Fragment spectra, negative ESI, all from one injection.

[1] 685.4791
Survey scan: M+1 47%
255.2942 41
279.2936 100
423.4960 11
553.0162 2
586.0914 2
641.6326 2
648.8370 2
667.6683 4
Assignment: Tentative formulas, best first: C40H65N2O7- (49% of fragment height). It comes off at 94.9 min. CE 35.

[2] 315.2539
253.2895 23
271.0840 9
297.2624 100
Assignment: Best ion formula, uncertain: C18H35O4-. Much of the strong signal is not assigned to this ion. It comes off at 94.8 min. CE 35.

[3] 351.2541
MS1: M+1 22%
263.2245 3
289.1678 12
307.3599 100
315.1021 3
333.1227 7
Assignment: Best ion formula, uncertain: C21H35O4-. Much of the strong signal is not assigned to this ion. It comes off at 97.2 min. CE 35.

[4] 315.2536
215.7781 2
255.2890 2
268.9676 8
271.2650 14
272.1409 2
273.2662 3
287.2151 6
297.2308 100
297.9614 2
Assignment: Best ion formula, uncertain: C18H35O4-. Much of the strong signal is not assigned to this ion. It comes off at 96.6 min. CE 35.

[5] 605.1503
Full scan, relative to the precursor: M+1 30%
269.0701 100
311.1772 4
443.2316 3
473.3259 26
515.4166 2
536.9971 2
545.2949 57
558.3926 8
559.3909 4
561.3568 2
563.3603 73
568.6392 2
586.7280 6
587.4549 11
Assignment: Best ion formula, uncertain: C28H29O15-. Much of the strong signal is not assigned to this ion. It comes off at 96.6 min. CE 35.

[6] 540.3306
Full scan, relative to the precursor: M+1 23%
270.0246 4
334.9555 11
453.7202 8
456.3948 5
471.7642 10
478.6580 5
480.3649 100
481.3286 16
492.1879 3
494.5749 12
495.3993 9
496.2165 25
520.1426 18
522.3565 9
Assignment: Best ion formula, uncertain: C25H51NO9P-. Much of the strong signal is not assigned to this ion. It comes off at 93.7 min. CE 35.

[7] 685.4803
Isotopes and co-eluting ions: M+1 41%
256.2457 8
279.2103 100 C14H32O3P-
423.2377 9
475.0151 3
484.9926 5
503.2735 3
556.4736 4
624.1165 3
625.6957 8
642.4197 5
650.6223 5
652.8521 3
668.3565 22
676.7322 5
Assignment: Best ion formula, uncertain: C38H70O8P-. (p = 0.66). It comes off at 96.4 min. CE 35.

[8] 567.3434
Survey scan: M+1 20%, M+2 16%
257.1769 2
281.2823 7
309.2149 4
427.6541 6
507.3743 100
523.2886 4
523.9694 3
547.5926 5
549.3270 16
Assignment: Tentative formulas, best first: C25H51N4O8S- (36% of fragment height). It comes off at 95.9 min. CE 35.

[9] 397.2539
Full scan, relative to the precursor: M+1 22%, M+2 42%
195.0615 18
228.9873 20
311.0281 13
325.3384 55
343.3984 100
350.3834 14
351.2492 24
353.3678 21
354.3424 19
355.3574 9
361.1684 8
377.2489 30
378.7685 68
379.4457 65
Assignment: Precursor loses HF to 377.2489, CH2O2 to 351.2492. It comes off at 96.1 min. CE 35.

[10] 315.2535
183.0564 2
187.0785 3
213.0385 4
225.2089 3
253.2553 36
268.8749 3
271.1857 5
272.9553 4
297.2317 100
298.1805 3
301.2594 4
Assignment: Best ion formula, uncertain: C18H35O4-. This scan alone may not settle the call. Much of the strong signal is not assigned to this ion. It comes off at 95.4 min. CE 35.

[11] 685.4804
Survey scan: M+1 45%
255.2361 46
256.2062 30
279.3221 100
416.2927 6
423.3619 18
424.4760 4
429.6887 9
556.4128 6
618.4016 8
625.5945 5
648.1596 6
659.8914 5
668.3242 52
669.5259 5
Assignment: Best ion formula, uncertain: C38H70O8P-. Much of the strong signal is not assigned to this ion. It comes off at 95.6 min. CE 35.

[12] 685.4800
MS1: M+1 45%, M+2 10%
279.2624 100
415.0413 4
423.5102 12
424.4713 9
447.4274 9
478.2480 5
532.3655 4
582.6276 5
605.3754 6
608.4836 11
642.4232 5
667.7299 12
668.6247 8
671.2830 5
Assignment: The ion is C38H70O8P-. This scan alone may not settle the call. Much of the strong signal is not assigned to this ion. It comes off at 97.2 min. CE 35.

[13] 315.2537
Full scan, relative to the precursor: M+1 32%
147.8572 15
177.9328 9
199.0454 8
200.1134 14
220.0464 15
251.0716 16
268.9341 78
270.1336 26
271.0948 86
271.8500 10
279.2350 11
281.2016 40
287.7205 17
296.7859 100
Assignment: Best ion formula, uncertain: C18H35O4-. Much of the strong signal is not assigned to this ion. It comes off at 95.4 min. CE 35.

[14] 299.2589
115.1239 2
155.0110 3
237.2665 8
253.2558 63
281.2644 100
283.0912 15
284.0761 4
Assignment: Best ion formula, uncertain: C18H35O3-. Much of the strong signal is not assigned to this ion. It comes off at 95.3 min. CE 35.

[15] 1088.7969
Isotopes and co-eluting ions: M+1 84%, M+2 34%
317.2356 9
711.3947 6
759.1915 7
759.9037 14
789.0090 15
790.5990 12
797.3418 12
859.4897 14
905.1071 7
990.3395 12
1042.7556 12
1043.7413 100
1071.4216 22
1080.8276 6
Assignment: Precursor loses C2H7N to 1043.7413, C2H6O to 1042.7556. It comes off at 95.5 min. CE 35.

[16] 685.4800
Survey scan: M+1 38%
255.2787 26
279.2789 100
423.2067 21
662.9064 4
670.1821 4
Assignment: Best ion formula, uncertain: C38H70O8P-. This scan alone may not settle the call. Much of the strong signal is not assigned to this ion. It comes off at 93.7 min. CE 35.

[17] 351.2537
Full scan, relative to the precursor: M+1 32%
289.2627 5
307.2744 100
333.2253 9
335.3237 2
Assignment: Best ion formula, uncertain: C21H35O4-. Much of the strong signal is not assigned to this ion. It comes off at 97.3 min. CE 35.

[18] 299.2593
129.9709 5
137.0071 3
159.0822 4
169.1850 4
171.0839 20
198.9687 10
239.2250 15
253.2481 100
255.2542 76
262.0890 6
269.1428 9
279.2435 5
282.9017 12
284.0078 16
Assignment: Best ion formula, uncertain: C18H35O3-. Much of the strong signal is not assigned to this ion. It comes off at 94.6 min. CE 35.

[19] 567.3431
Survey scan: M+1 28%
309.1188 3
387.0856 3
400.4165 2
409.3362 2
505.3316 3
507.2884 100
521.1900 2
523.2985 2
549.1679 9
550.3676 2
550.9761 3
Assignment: Tentative formulas, best first: C25H53N4O6P2- (58% of fragment height); C33H47N2O6- (45% of fragment height). It comes off at 93.4 min. CE 35.

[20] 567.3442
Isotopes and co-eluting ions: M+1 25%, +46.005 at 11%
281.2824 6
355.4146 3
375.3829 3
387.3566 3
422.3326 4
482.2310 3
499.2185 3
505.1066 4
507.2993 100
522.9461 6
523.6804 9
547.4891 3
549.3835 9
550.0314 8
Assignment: Tentative formulas, best first: C33H47N2O6- (30% of fragment height). It comes off at 95.8 min. CE 35.

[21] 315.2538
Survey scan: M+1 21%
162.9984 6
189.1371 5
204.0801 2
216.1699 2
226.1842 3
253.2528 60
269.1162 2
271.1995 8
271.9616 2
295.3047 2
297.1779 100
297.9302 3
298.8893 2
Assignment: Best ion formula, uncertain: C18H35O4-. Much of the strong signal is not assigned to this ion. It comes off at 97.3 min. CE 35.

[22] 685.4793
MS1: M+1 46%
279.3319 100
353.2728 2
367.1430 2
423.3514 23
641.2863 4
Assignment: Best ion formula, uncertain: C38H70O8P-. This scan alone may not settle the call. Much of the strong signal is not assigned to this ion. It comes off at 93.7 min. CE 35.

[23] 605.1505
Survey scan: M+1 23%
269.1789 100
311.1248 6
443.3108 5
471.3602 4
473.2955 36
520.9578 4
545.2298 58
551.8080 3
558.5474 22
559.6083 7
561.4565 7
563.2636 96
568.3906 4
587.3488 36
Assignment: Best ion formula, uncertain: C28H29O15-. This scan alone may not settle the call. Much of the strong signal is not assigned to this ion. It comes off at 96.4 min. CE 35.

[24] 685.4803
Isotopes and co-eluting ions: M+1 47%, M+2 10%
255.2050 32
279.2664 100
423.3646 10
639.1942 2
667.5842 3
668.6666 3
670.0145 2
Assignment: Best ion formula, uncertain: C38H70O8P-. This scan alone may not settle the call. Much of the strong signal is not assigned to this ion. It comes off at 96.2 min. CE 35.

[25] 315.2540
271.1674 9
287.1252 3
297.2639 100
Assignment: Best ion formula, uncertain: C18H35O4-. Much of the strong signal is not assigned to this ion. It comes off at 96.1 min. CE 35.

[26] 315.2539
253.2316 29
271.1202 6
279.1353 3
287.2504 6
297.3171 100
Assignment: Best ion formula, uncertain: C18H35O4-. Much of the strong signal is not assigned to this ion. It comes off at 94.7 min. CE 35.

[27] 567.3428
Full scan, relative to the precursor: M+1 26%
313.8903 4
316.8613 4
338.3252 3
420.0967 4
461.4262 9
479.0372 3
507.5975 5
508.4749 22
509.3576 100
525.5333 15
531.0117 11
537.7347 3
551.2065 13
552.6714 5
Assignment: Tentative formulas, best first: C25H51N4O8S- (22% of fragment height). It comes off at 94.6 min. CE 35.

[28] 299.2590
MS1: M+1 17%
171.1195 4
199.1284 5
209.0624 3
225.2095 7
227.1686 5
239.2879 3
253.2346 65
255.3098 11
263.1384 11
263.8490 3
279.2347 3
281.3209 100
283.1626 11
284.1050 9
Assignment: Best ion formula, uncertain: C18H35O3-. Much of the strong signal is not assigned to this ion. It comes off at 95.3 min. CE 35.

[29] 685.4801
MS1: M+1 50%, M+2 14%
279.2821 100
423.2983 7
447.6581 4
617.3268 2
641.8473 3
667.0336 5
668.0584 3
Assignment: Best ion formula, uncertain: C38H70O8P-. This scan alone may not settle the call. Much of the strong signal is not assigned to this ion. It comes off at 96.1 min. CE 35.

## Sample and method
Listed for the study as a whole: Petroselinum crispum, blank sample
Instrument: LTQ-FT (Thermo Fisher Scientific)
This injection: tissue: root; treatment: cultivation shelf grown, 15N labeled; cultivar: Paramount
Data set: LC-MS analysis of parsley
Repository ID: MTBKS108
